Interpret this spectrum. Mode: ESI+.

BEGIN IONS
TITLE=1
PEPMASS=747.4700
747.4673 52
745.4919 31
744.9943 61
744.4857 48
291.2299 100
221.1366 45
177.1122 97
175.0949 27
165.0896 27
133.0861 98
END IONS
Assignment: Low-mass fragments fit 133.0861 C6H13O3+. Often a marker: 133.0861 (polyethylene glycol unit); isomers are possible. Retention time: 6.9 min.

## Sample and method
Species: Homo sapiens
MS platform: maXis
Study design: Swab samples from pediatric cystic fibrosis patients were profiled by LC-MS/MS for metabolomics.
Clinical group: pediatric cystic fibrosis
Method: maXis LC-MS/MS
Data set: Pediatric CF samples
Accession: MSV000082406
